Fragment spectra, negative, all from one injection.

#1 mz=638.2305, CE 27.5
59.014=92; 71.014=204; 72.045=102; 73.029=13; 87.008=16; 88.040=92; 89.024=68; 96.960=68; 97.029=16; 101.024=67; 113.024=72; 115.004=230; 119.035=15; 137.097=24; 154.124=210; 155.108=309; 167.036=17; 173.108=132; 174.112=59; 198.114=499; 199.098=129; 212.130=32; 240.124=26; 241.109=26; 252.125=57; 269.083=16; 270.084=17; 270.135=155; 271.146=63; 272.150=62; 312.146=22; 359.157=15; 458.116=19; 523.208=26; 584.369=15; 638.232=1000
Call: Fragments with one fitting formula: 155.108 C9H15O2-, 154.124 C9H16NO-, 115.004 C4H3O4-, 113.024 C5H5O3-, 101.024 C4H5O3-, 89.024 C3H5O3-, 88.040 C3H6NO2-, 72.045 C3H6NO-, 71.014 C3H3O2-, 59.014 C2H3O2-.

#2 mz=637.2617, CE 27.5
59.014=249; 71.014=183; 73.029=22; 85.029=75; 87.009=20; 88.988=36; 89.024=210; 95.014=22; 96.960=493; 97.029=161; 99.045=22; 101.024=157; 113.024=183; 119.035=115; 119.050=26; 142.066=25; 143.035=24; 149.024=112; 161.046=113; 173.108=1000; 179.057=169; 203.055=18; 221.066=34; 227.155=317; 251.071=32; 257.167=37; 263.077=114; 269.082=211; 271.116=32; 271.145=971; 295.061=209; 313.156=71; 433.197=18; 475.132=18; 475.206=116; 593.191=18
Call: Fragments with one fitting formula: 173.108 C11H13N2-, 113.024 C5H5O3-, 101.024 C4H5O3-, 97.029 C5H5O2-, 89.024 C3H5O3-, 85.029 C4H5O2-, 71.014 C3H3O2-, 59.014 C2H3O2-.

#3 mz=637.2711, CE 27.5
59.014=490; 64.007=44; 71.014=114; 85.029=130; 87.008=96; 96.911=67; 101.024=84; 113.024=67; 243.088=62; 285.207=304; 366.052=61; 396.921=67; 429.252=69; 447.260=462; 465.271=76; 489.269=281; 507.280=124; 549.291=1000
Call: Ion formula probably C28H45O16-.
Peak assignments: m/z 549.291 C26H45O12- (C2O4 lost) | m/z 465.271 C22H41O10- (C6H4O6 lost) | m/z 447.260 C22H39O9- (C6H6O7 lost) | m/z 243.088 C11H15O6- | m/z 113.024 C5H5O3- | m/z 101.024 C4H5O3- | m/z 87.008 C3H3O3- | m/z 85.029 C4H5O2- | m/z 71.014 C3H3O2- | m/z 59.014 C2H3O2-

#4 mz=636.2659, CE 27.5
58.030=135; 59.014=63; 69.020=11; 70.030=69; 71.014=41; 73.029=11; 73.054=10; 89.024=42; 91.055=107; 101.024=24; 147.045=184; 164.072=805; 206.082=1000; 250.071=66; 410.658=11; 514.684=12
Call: Formula candidates: C31H42NO13- 0.80. The first would be C31H43NO13 as [M-H]-. Assuming C31H42NO13-: assigned ions: 206.082 C11H12NO3-, 164.072 C9H10NO2-, 147.045 C9H7O2-, 91.055 C7H7-, 89.024 C3H5O3-, 71.014 C3H3O2-, 70.030 C3H4NO-, 59.014 C2H3O2-, 58.030 C2H4NO-.

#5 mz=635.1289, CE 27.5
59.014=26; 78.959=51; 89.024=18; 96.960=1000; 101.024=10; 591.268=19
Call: Likely inorganic or metal-containing ion.

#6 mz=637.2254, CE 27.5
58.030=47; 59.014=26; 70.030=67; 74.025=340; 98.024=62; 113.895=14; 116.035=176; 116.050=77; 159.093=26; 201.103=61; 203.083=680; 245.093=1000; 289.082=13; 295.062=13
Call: Fragments with one fitting formula: 116.035 C4H6NO3-, 98.024 C4H4NO2-, 74.025 C2H4NO2-, 70.030 C3H4NO-.

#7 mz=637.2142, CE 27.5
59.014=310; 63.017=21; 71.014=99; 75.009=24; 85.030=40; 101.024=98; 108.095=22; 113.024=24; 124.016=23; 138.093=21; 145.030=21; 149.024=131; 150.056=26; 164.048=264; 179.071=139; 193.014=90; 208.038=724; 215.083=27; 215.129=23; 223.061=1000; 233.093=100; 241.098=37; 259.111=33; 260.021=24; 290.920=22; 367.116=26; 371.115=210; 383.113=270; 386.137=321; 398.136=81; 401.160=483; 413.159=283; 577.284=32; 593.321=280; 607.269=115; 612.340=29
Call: C30H37O15-; most likely C30H38O15 as [M-H]-. No structure assigned.
Peak assignments: m/z 401.160 C22H25O7- | m/z 386.137 C21H22O7-• | m/z 371.115 C20H19O7- | m/z 223.061 C11H11O5- | m/z 208.038 C10H8O5-• | m/z 193.014 C9H5O5- | m/z 179.071 C10H11O3- | m/z 164.048 C9H8O3-• | m/z 149.024 C8H5O3- | m/z 101.024 C4H5O3- | m/z 85.030 C4H5O2- | m/z 71.014 C3H3O2- | m/z 59.014 C2H3O2-

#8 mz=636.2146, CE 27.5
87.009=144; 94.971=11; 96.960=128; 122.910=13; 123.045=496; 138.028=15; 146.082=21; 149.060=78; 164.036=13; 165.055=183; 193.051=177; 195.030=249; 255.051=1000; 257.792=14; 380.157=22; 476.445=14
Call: Fragments with one fitting formula: 123.045 C7H7O2-, 87.009 C3H3O3-.

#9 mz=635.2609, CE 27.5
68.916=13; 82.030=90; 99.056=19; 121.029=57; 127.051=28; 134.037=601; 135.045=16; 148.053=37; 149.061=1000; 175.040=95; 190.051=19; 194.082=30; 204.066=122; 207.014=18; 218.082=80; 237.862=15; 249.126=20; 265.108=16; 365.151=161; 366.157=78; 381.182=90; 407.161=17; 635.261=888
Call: [M+HCOO]- of C33H38N2O8, probably Rescimetol, COC(=O)C1C2CC3c4[nH]c5cc(OC)ccc5c4CCN3CC2CC(OC(=O)C=Cc2ccc(O)c(OC)c2)C1OC.
Peak assignments: m/z 635.261 C34H39N2O10- (precursor) | m/z 381.182 C22H25N2O4- | m/z 365.151 C21H21N2O4- | m/z 204.066 C11H10NO3- | m/z 175.040 C10H7O3- (*C(=O)C=Cc1ccc(O)c(OC)c1) | m/z 149.061 C9H9O2- (*C=Cc1ccc(O)c(OC)c1) | m/z 134.037 C8H6O2-• | m/z 121.029 C7H5O2- (*c1ccc(O)c(OC)c1) | m/z 82.030 C4H4NO-
Chance of each structure for C33H38N2O8 [M+HCOO]-: 72% Rescimetol, COC(=O)C1C2CC3c4[nH]c5cc(OC)ccc5c4CCN3CC2CC(OC(=O)C=Cc2ccc(O)c(OC)c2)C1OC | 28% not listed

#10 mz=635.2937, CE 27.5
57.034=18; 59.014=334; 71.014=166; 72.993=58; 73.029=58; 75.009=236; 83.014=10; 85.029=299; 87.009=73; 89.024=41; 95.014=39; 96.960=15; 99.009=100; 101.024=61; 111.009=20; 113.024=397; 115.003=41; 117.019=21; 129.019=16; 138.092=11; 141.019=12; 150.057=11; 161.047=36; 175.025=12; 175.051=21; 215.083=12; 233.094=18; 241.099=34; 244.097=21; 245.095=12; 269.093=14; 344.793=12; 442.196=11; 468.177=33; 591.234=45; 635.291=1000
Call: Ion formula probably C29H47O15-.
Peak assignments: m/z 635.291 C29H47O15- (precursor) | m/z 129.019 C5H5O4- | m/z 117.019 C4H5O4- | m/z 115.003 C4H3O4- | m/z 113.024 C5H5O3- | m/z 111.009 C5H3O3- | m/z 101.024 C4H5O3- | m/z 99.009 C4H3O3- | m/z 95.014 C5H3O2- | m/z 89.024 C3H5O3- | m/z 87.009 C3H3O3- | m/z 85.029 C4H5O2- | m/z 75.009 C2H3O3- | m/z 73.029 C3H5O2- | m/z 72.993 C2HO3- | m/z 71.014 C3H3O2- | m/z 59.014 C2H3O2- | m/z 57.034 C3H5O-

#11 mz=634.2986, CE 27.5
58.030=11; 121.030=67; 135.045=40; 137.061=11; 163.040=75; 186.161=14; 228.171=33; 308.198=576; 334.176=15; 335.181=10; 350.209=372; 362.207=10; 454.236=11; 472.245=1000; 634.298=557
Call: C31H44N3O11-; most likely C31H45N3O11 as [M-H]-. No structure assigned.
Peak assignments: m/z 634.298 C31H44N3O11- (precursor) | m/z 472.245 C25H34N3O6- (C6H10O5 lost) | m/z 350.209 C18H28N3O4- | m/z 308.198 C16H26N3O3- | m/z 163.040 C9H7O3- | m/z 135.045 C8H7O2- | m/z 121.030 C7H5O2-
Chance of each structure for C31H45N3O11 [M-H]-: 8% O=C(CCc1ccc(O)c(O)c1)NCCCCNCCCNC(=O)CCc1ccc(O)c(OC2OC(CO)C(O)C(O)C2O)c1 | 4% O=C(CCc1ccc(O)c(OC2OC(CO)C(O)C(O)C2O)c1)NCCCCNCCCNC(=O)CCc1ccc(O)c(O)c1 (in silico) | 88% not listed

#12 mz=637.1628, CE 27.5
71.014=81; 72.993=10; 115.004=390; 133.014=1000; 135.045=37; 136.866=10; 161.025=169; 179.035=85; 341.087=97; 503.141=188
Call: Ion formula probably C25H33O19-.
Peak assignments: m/z 503.141 C21H27O14- (C4H6O5 lost) | m/z 179.035 C9H7O4- | m/z 161.025 C9H5O3- | m/z 133.014 C4H5O5- | m/z 115.004 C4H3O4- | m/z 71.014 C3H3O2-

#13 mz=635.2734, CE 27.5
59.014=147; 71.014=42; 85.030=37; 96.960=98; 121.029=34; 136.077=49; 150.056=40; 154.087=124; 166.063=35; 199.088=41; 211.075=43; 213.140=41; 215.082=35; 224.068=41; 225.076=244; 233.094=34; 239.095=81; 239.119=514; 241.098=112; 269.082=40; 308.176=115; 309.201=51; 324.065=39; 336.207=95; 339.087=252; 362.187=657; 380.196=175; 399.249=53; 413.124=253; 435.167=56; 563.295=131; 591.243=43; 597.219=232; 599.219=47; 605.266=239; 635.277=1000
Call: Fragments with one fitting formula: 154.087 C8H12NO2-, 136.077 C8H10NO-, 85.030 C4H5O2-, 71.014 C3H3O2-, 59.014 C2H3O2-.

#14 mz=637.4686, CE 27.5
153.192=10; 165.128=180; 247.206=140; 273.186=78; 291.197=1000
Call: C37H65O8-; most likely C37H66O8 as [M-H]-. No structure assigned.
Peak assignments: m/z 291.197 C18H27O3- | m/z 273.186 C18H25O2- | m/z 247.206 C17H27O- | m/z 165.128 C11H17O-
Chance of each structure for C37H66O8 [M-H]-: 16% Bullatalicin, CCCCCCCCCCC(O)C1CCC(C(O)CCC(O)C2CCC(CCCCCCCC(O)CC3=CC(C)OC3=O)O2)O1 | 84% not listed

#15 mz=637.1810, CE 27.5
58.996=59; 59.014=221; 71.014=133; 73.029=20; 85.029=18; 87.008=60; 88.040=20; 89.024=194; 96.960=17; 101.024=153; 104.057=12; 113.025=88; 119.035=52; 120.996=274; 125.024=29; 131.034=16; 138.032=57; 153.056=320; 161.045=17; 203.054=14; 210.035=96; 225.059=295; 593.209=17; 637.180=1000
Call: Fragments with one fitting formula: 153.056 C8H9O3-, 125.024 C6H5O3-, 113.025 C5H5O3-, 101.024 C4H5O3-, 89.024 C3H5O3-, 88.040 C3H6NO2-, 87.008 C3H3O3-, 85.029 C4H5O2-, 73.029 C3H5O2-, 71.014 C3H3O2-, 59.014 C2H3O2-.

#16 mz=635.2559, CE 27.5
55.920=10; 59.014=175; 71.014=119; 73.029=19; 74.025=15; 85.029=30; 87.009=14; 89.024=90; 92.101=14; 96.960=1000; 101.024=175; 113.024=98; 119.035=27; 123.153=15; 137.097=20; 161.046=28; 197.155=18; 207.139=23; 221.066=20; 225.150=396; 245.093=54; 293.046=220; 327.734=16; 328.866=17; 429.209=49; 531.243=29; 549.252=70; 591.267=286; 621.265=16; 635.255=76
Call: Losses from the precursor: CO2 to 591.267. Fragments with one fitting formula: 113.024 C5H5O3-, 101.024 C4H5O3-, 89.024 C3H5O3-, 71.014 C3H3O2-, 59.014 C2H3O2-.

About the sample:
Study organism: Selaginella moellendorffii
Mass spectrometer: Q Exactive
Title: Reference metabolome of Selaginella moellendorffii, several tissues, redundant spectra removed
